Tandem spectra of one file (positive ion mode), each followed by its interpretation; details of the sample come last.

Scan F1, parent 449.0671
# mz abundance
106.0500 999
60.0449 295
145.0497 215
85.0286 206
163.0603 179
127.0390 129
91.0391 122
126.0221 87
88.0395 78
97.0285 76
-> Fragments with one fitting formula: 163.0603 C6H11O5+, 145.0497 C6H9O4+, 127.0390 C6H7O3+, 106.0500 C3H8NO3+, 97.0285 C5H5O2+, 91.0391 C3H7O3+, 88.0395 C3H6NO2+, 85.0286 C4H5O2+, 60.0449 C2H6NO+. tR 15 s.

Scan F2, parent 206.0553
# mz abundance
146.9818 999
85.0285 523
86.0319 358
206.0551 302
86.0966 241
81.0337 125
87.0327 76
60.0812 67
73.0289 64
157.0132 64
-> Tentatively Phosphocholine, C[N+](C)(C)CCOP(=O)([O-])O (C5H14NO4P, [M+Na]+). (p = 0.63). tR 22 s.
Peak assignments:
- 206.0551 precursor
- 146.9818 C2H5NaO4P+ (loss of C3H9N)
- 86.0966 C5H12N+
- 81.0337 C5H5O+
- 60.0812 C3H10N+
Chance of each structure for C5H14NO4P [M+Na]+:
- 63% Phosphocholine, C[N+](C)(C)CCOP(=O)([O-])O
- 37% something else

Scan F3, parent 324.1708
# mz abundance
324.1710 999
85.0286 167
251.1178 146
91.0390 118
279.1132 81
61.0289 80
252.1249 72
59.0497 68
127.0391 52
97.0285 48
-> Mass differences fit C2H7N to 279.1132. Fragments with one fitting formula: 97.0285 C5H5O2+, 91.0390 C3H7O3+, 85.0286 C4H5O2+, 61.0289 C2H5O2+, 59.0497 C3H7O+. tR 168 s.

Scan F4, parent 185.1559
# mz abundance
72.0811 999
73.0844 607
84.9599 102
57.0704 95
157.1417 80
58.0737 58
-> Fragments with one fitting formula: 57.0704 C4H9+. tR 180 s.

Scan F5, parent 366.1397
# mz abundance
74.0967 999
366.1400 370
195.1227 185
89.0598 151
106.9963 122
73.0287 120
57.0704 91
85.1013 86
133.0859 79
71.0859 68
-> Ranked ion formulas (unconfirmed): C14H24NO10+ (score 0.84, explains 67%). Assuming C14H24NO10+: peaks explained: 195.1227 C8H19O5+, 133.0859 C6H13O3+, 89.0598 C4H9O2+, 85.1013 C6H13+, 74.0967 C4H12N+, 73.0287 C3H5O2+, 71.0859 C5H11+, 57.0704 C4H9+. tR 325 s.

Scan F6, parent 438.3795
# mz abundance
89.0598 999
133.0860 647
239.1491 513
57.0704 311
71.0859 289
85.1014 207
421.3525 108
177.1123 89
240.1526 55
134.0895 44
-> C23H52NO6+; most likely C23H48O6 as [M+NH4]+. No structure assigned. Class: Organooxygen compounds. (p = 0.88). tR 359 s.
Peak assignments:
- 421.3525 C23H49O6+ (loss of NH3)
- 239.1491 C10H23O6+
- 85.1014 C6H13+
- 71.0859 C5H11+
- 57.0704 C4H9+
Chance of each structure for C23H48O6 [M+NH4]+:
- 13% 2-[2-[2-[2-(2-tridecoxyethoxy)ethoxy]ethoxy]ethoxy]ethanol, CCCCCCCCCCCCCOCCOCCOCCOCCOCCO
- 8% CCCCCCCCCCCC(C)OCCOCCOCCOCCOCCO (in silico)
- 3% CCCCCCCC(CCCCC)OCCOCCOCCOCCOCCO
- 76% something else

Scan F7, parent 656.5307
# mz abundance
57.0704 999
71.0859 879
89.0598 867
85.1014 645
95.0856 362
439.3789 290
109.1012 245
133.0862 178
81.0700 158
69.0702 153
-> [M+NH4]+ of C34H70O10; a weak lead is CCCCCCCCCCCCCCCCOCCOCCOCCOCCOCCOCCOCCOCCOCCO or something close to it. (p = 0.67). tR 402 s.
Peak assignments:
- 109.1012 C8H13+
- 95.0856 C7H11+
- 85.1014 C6H13+
- 81.0700 C6H9+
- 71.0859 C5H11+
- 69.0702 C5H9+
- 57.0704 C4H9+
Chance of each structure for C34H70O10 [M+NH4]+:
- 67% CCCCCCCCCCCCCCCCOCCOCCOCCOCCOCCOCCOCCOCCOCCO
- 33% something else

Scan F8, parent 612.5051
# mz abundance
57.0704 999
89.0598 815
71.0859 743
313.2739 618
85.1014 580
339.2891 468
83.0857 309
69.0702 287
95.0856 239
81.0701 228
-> C32H70NO9+; most likely C32H66O9 as [M+NH4]+. No structure assigned. (p = 0.80). tR 406 s.
Peak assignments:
- 313.2739 C19H37O3+
- 95.0856 C7H11+
- 85.1014 C6H13+
- 83.0857 C6H11+
- 81.0701 C6H9+
- 71.0859 C5H11+
- 69.0702 C5H9+
- 57.0704 C4H9+
Chance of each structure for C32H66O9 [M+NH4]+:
- 48% CCCCCCCCCCCCCCCCOCCOCCOCCOCCOCCOCCOCCOCCO
- 4% CCCCCCCCCCCCCCCCC(O)COCCOCCOCCOCCOCCOCCOCCO
- 48% something else

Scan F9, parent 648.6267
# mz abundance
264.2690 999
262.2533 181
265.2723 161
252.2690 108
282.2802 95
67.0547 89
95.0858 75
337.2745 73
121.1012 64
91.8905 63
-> A weak lead: Cer 42:2;O2, C42H81NO3, [M+H]+. (p = 0.51). tR 476 s.
Peak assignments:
- 337.2745 C21H37O3+
- 282.2802 C18H36NO+
- 264.2690 C18H34N+
- 262.2533 C18H32N+
- 252.2690 C17H34N+
- 121.1012 C9H13+
- 95.0858 C7H11+
- 67.0547 C5H7+

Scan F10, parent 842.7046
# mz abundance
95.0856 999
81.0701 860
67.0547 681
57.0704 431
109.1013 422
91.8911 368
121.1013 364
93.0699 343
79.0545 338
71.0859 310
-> Fragments with one fitting formula: 121.1013 C9H13+, 109.1013 C8H13+, 95.0856 C7H11+, 93.0699 C7H9+, 81.0701 C6H9+, 79.0545 C6H7+, 71.0859 C5H11+, 67.0547 C5H7+, 57.0704 C4H9+. tR 479 s.

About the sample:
Organism or sample type: Homo sapiens
Instrument: Q Exactive
Sample metadata: material: human milk
Repository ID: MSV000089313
